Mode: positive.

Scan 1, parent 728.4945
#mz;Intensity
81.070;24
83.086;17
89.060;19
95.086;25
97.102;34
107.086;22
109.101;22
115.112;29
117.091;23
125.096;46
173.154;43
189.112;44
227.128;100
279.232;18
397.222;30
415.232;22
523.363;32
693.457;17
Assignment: Fragments: 227.128 C12H19O4+, 189.112 C9H17O4+, 173.154 C10H21O2+. Tentative composition C39H70NO11+. Elutes at 5.7 min.

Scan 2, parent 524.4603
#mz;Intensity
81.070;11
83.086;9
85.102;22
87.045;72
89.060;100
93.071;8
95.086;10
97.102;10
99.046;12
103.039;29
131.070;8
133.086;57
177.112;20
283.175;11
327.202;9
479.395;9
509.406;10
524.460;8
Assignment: Low-mass fragments fit 133.086 C6H13O3+, 103.039 C4H7O3+, 97.102 C7H13+, 95.086 C7H11+, 89.060 C4H9O2+, 87.045 C4H7O2+, 85.102 C6H13+, 81.070 C6H9+. Formula: undetermined. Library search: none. Elutes at 5.8 min.

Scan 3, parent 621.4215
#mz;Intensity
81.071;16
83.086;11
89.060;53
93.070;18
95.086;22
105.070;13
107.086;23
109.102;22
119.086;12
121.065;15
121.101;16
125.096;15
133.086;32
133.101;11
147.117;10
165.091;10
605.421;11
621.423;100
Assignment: Ranked ion formulas (unconfirmed): C32H61O11+ 0.59; C33H57N4O7+ 0.14. Top candidate: [M+H]+ of C32H60O11. If C32H61O11+: peaks explained: 133.086 C6H13O3+, 109.102 C8H13+, 107.086 C8H11+, 89.060 C4H9O2+. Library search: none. Elutes at 5.3 min.

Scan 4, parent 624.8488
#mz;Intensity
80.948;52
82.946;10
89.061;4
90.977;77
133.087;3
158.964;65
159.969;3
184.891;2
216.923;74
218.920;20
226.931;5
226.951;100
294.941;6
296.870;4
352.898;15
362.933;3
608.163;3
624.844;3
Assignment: Likely inorganic or metal-containing ion. Elutes at 7.8 min.

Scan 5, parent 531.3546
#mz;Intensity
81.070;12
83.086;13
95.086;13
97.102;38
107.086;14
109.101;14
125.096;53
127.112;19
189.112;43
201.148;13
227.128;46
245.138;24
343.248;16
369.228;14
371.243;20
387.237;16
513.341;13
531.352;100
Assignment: Fragment formulas: 245.138 C12H21O5+, 227.128 C12H19O4+, 189.112 C9H17O4+, 97.102 C7H13+. Tentative composition C28H51O9+. Elutes at 5.4 min.

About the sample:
Listed for the study as a whole: Homo sapiens, environmental samples
Instrument: Orbitrap (Q-Exactive)
Study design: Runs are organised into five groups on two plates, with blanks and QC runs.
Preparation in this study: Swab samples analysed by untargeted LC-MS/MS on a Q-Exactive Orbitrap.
Material: swab
Repository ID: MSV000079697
